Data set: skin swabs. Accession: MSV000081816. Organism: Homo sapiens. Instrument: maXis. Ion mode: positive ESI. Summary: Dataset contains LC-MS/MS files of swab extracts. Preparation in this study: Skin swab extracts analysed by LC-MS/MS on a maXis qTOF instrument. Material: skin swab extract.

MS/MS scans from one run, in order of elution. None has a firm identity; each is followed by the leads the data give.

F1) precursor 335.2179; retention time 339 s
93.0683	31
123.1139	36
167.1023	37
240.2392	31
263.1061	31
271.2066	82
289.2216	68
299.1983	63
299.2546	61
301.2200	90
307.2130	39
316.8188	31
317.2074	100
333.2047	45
Mass differences fit H2O to 317.2074, 2 H2O to 299.1983.

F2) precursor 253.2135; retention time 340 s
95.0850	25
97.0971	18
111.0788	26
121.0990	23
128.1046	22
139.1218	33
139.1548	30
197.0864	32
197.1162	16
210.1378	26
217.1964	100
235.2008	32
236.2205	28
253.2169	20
Ion formula probably C16H29O2+. This scan alone may not settle the call.

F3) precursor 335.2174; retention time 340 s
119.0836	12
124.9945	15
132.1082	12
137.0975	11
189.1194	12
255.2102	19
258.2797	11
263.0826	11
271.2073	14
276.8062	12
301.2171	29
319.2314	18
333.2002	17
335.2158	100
Fragments with one fitting formula: 137.0975 C9H13O+.

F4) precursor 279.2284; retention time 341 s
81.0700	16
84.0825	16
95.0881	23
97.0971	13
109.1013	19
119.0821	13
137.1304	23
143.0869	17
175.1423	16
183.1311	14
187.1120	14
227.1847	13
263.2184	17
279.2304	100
Unknown.

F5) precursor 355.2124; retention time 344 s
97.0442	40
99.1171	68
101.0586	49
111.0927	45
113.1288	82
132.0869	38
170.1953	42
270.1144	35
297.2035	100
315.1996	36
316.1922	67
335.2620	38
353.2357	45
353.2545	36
Ion formula probably C16H35O6S+. This scan alone may not settle the call. Some main peaks are unassigned, so the spectrum may be mixed.

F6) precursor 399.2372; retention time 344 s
85.1022	10	C6H13+
99.1161	15	C7H15+
125.1012	9
151.0965	47	C6H15O4+
152.0982	9
161.1340	10
163.0378	9
319.2834	100	C18H39O4+ loss of SO3
320.2889	40
339.2585	10
359.1750	11
380.3066	10
397.2728	16
397.3084	17
C18H39O7S+; most likely C18H38O7S as [M+H]+. No structure assigned. Likely class: Organic sulfuric acids and derivatives. This scan alone may not settle the call.
Structure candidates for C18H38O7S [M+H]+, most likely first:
  2-[2-(2-dodecoxyethoxy)ethoxy]ethyl hydrogen sulfate, CCCCCCCCCCCCOCCOCCOCCOS(=O)(=O)O (0.45)
  something else (0.55)

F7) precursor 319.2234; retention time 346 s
147.1202	4
151.0964	4
191.1419	7	C13H19O+ loss of C7H12O2
193.1215	3	C12H17O2+ loss of C8H14O
203.1444	3	C14H19O+ loss of C6H12O2
215.1733	3
255.2072	12
256.2139	4
257.2243	5	C19H29+ loss of CH2O3
273.2190	30	C19H29O+ loss of CH2O2
274.2222	5
301.2168	8	C20H29O2+ loss of H2O
303.2293	3
319.2272	100	C20H31O3+ precursor
Ion formula probably C20H31O3+.
Structure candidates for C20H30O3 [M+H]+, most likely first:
  Isosteviol, CC12CCC3C(CCC4C(C)(C(=O)O)CCCC34C)(CC1=O)C2 (0.25)
  something else (0.75)

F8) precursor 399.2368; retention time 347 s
89.0585	8	C4H9O2+
112.1253	8
133.0864	8	C6H13O3+
151.0966	30	C6H15O4+
177.0933	8	C8H17O2S+
296.3007	12
301.1776	8
319.2863	100	C18H39O4+ loss of SO3
320.2921	21
379.3043	10
381.3103	8
381.7117	8
397.2766	7
397.3236	9
C18H39O7S+; most likely C18H38O7S as [M+H]+. No structure assigned. This scan alone may not settle the call.
Structure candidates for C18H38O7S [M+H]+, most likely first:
  2-[2-(2-dodecoxyethoxy)ethoxy]ethyl hydrogen sulfate, CCCCCCCCCCCCOCCOCCOCCOS(=O)(=O)O (0.40)
  something else (0.60)

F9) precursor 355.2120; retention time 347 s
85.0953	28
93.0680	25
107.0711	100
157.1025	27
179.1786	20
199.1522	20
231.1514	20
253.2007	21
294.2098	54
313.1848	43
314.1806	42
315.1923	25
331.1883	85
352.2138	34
Ion formula probably C16H35O6S+. This scan alone may not settle the call.

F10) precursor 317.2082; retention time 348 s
109.1020	4	C8H13+
149.0967	4	C10H13O+ loss of C10H16O2
151.0975	4
173.1290	4
253.1980	21
254.2038	4
255.2128	3	C19H27+ loss of CH2O3
271.2061	23	C19H27O+ loss of CH2O2
272.2126	4
273.2225	11	C19H29O+ loss of CO2
299.2021	23	C20H27O2+ loss of H2O
300.2022	5
301.2164	7
317.2120	100	C20H29O3+ precursor
C20H29O3+; most likely C20H28O3 as [M+H]+. No structure assigned.

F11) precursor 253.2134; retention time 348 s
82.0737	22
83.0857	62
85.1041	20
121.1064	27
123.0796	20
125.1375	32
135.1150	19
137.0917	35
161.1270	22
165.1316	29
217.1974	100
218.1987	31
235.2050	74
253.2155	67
Ion formula probably C16H29O2+. Some main peaks are unassigned, so the spectrum may be mixed.

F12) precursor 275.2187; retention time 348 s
83.0826	8
95.0854	18	C7H11+ loss of C8H20O4
95.1145	5
123.1127	5
142.0998	6
165.0973	5
171.1164	5
183.1750	76	C12H23O+ loss of C3H8O3
184.1760	23
202.1865	5
219.1917	7
239.1887	6
257.2118	100	C15H29O3+ loss of H2O
258.2151	17
Likely the lipid MG 12:0 (C15H30O4, [M+H]+). This scan alone may not settle the call.

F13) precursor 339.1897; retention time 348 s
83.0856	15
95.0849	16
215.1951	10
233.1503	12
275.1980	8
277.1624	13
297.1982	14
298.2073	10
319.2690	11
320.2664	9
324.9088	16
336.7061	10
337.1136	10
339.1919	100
Composition C20H28NaO3+; not identified further. Another ion of the same compound would help confirm this.

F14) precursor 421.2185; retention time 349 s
85.1023	4	C6H13+
109.1031	4
175.1451	5
209.1550	5	C13H21O2+
299.1584	4
341.2662	100	C18H38NaO4+ loss of SO3
341.3240	4
342.2732	24
385.2675	5
421.2238	33	C18H38NaO7S+ precursor
C18H38NaO7S+; most likely C18H38O7S as [M+Na]+. No structure assigned. This scan alone may not settle the call.
Structure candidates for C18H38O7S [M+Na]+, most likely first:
  2-[2-(2-dodecoxyethoxy)ethoxy]ethyl hydrogen sulfate, CCCCCCCCCCCCOCCOCCOCCOS(=O)(=O)O (0.33)
  something else (0.67)

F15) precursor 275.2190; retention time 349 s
95.0854	10	C7H11+ loss of C8H20O4
109.1009	6	C8H13+ loss of C7H18O4
165.1637	4	C12H21+ loss of C3H10O4
183.1746	99	C12H23O+ loss of C3H8O3
184.1787	8
201.1854	7	C12H25O2+ loss of C3H6O2
257.2114	100	C15H29O3+ loss of H2O
258.2158	16
Likely the lipid MG 12:0 (C15H30O4, [M+H]+).

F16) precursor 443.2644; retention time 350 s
134.0882	6
145.1095	6
155.1460	6
177.1106	6	C8H17O4+
177.1653	6	C13H21+
184.1707	6
195.1228	27	C8H19O5+
257.2133	7	C15H29O3+ loss of C5H14O5S
305.1928	7	C15H29O6+ loss of C5H14O2S
349.1564	6
363.3090	100	C20H43O5+ loss of SO3
364.3143	15
423.3306	10
441.3292	6
C20H43O8S+; most likely C20H42O8S as [M+H]+. No structure assigned. This scan alone may not settle the call.
Structure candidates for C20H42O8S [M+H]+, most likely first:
  CCCCCCCCCCCCOCCOCCOCCOCCOS(=O)(=O)O (0.41)
  something else (0.59)

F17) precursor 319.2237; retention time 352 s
149.0968	4	C10H13O+ loss of C10H18O2
149.1327	2	C11H17+ loss of C9H14O3
163.1478	2	C12H19+ loss of C8H12O3
165.1267	5	C11H17O+ loss of C9H14O2
167.1453	2
191.1409	3	C13H19O+ loss of C7H12O2
199.1517	2
217.1234	2	C14H17O2+ loss of C6H14O
255.2101	14	C19H27+ loss of CH2O2 + H2O
273.2218	15	C19H29O+ loss of CH2O2
274.2255	4
289.2185	3	C19H29O2+ loss of CH2O
301.2160	9	C20H29O2+ loss of H2O
319.2273	100	C20H31O3+ precursor
Ion formula probably C20H31O3+.

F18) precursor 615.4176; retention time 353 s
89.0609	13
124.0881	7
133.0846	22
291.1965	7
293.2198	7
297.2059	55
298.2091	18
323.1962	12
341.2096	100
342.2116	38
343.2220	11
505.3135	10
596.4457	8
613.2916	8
Fragments with one fitting formula: 89.0609 C4H9O2+.

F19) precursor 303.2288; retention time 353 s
109.1011	15	C8H13+ loss of C12H18O2
123.1172	12	C9H15+ loss of C11H16O2
133.1028	5	C10H13+ loss of C10H18O2
147.1175	4	C11H15+ loss of C9H16O2
149.1325	5	C11H17+ loss of C9H14O2
173.1344	5
179.1059	6	C11H15O2+ loss of C9H16
193.1224	31	C12H17O2+ loss of C8H14
201.1642	9	C15H21+ loss of C5H10O2
205.1227	7	C13H17O2+ loss of C7H14
257.2260	24	C19H29+ loss of CH2O2
285.2231	7	C20H29O+ loss of H2O
301.2162	14
303.2321	100	C20H31O2+ precursor
Ion formula probably C20H31O2+.

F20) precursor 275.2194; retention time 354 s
85.0636	5	C5H9O+ loss of C10H22O3
85.1064	7
95.0849	7	C7H11+ loss of C8H20O4
109.1013	16	C8H13+ loss of C7H18O4
161.1354	4
183.1736	100	C12H23O+ loss of C3H8O3
184.1777	13
204.1817	5
242.2106	7
257.2119	81	C15H29O3+ loss of H2O
258.2176	24
259.2195	6
273.1608	7
275.2218	6	C15H31O4+ precursor
Likely the lipid MG 12:0 (C15H30O4, [M+H]+).

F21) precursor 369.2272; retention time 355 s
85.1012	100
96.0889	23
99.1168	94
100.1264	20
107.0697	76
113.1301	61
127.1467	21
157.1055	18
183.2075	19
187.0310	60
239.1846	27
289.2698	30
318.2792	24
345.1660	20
Composition C17H37O6S+; not identified further. This scan alone may not settle the call. Some main peaks are unassigned, so the spectrum may be mixed.

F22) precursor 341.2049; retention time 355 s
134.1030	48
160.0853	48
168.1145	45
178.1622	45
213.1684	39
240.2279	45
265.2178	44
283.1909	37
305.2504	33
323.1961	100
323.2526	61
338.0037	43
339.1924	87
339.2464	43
Ion formula probably C20H30NaO3+. This scan alone may not settle the call.

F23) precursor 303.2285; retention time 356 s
109.1017	13	C8H13+ loss of C12H18O2
123.1174	22	C9H15+ loss of C11H16O2
135.1172	16	C10H15+ loss of C10H16O2
147.1184	10	C11H15+ loss of C9H16O2
149.1335	16	C11H17+ loss of C9H14O2
173.1311	8	C13H17+ loss of C7H14O2
179.1054	13	C11H15O2+ loss of C9H16
193.1214	11	C12H17O2+ loss of C8H14
212.2382	7
255.2149	10
257.2239	21	C19H29+ loss of CH2O2
285.2215	8	C20H29O+ loss of H2O
301.2163	53
303.2311	100	C20H31O2+ precursor
Ion formula probably C20H31O2+.

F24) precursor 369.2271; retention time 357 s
85.1014	42	C6H13+
99.1180	43	C7H15+
107.0717	100	C4H11O3+
113.1333	53	C8H17+
114.1383	19
125.1263	15
127.1507	39
133.0887	18
185.0999	13	C10H17OS+ loss of C7H20O5
187.0245	24
207.0439	16
265.1453	17	C12H25O4S+ loss of C5H12O2
351.1635	16
369.2274	18	C17H37O6S+ precursor
C17H37O6S+; most likely C17H36O6S as [M+H]+. No structure assigned. This scan alone may not settle the call.
Structure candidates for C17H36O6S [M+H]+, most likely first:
  2-(2-tridecoxyethoxy)ethyl hydrogen sulfate, CCCCCCCCCCCCCOCCOCCOS(=O)(=O)O (0.19)
  2-(2-tridecan-2-yloxyethoxy)ethyl hydrogen sulfate, CCCCCCCCCCCC(C)OCCOCCOS(=O)(=O)O (0.05)
  something else (0.76)

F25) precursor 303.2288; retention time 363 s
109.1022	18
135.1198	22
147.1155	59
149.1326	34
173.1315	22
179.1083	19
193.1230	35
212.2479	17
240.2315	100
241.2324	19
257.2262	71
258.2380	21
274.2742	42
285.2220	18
Ion formula probably C20H31O2+. This scan alone may not settle the call.

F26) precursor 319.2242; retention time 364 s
109.1027	9	C8H13+
217.1595	12	C15H21O+ loss of C5H10O2
254.2459	9
255.2154	5
255.2548	12
256.2518	7
263.1651	28	C16H23O3+ loss of C4H8
273.2229	47	C19H29O+ loss of CH2O2
274.2244	12
295.0649	5
301.2173	22	C20H29O2+ loss of H2O
302.2234	7
317.2976	5
319.2273	100	C20H31O3+ precursor
Ion formula probably C20H31O3+.
Structure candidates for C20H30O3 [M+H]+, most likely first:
  Isosteviol, CC12CCC3C(CCC4C(C)(C(=O)O)CCCC34C)(CC1=O)C2 (0.25)
  something else (0.75)

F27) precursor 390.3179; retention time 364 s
83.0852	6	C6H11+
103.0784	9
149.0320	6
171.1159	7	C13H15+
173.1417	10
203.1091	7
240.2330	100	C15H30NO+ loss of C6H14O4
241.2341	18
247.0591	8
284.1287	7
311.2578	67	C19H35O3+ loss of C2H9NO2
346.2874	7
362.3287	6	C20H44NO4+ loss of CO
390.3208	23	C21H44NO5+ precursor
C21H44NO5+; most likely C21H43NO5 as [M+H]+. No structure assigned. This scan alone may not settle the call.
Structure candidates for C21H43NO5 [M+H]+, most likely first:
  CCCCCCCCCCCCN(C=O)CCOCCOCCOCCO (in silico) (0.16)
  something else (0.84)

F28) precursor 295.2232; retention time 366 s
91.0565	8
123.1181	9	C9H15+ loss of C9H16O3
133.0988	9
135.1158	20	C10H15+ loss of C8H16O3
137.0974	12	C9H13O+ loss of C9H18O2
147.1166	15	C11H15+ loss of C7H16O3
177.1289	13	C12H17O+ loss of C6H14O2
179.1432	76	C12H19O+ loss of C6H12O2
180.1463	13
259.2089	19
277.2167	100	C18H29O2+ loss of H2O
278.2220	27
293.2067	17
295.2238	29	C18H31O3+ precursor
A weak lead: FA 18:3;O, C18H30O3, [M+H]+.

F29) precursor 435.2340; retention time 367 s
355.2822	100	C19H40NaO4+ loss of SO3
356.2819	19
435.2356	14	C19H40NaO7S+ precursor
C19H40NaO7S+; most likely C19H40O7S as [M+Na]+. No structure assigned. Likely class: Organic sulfuric acids and derivatives.
Structure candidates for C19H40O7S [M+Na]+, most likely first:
  2-[2-(2-tridecoxyethoxy)ethoxy]ethyl hydrogen sulfate, CCCCCCCCCCCCCOCCOCCOCCOS(=O)(=O)O (0.40)
  something else (0.60)
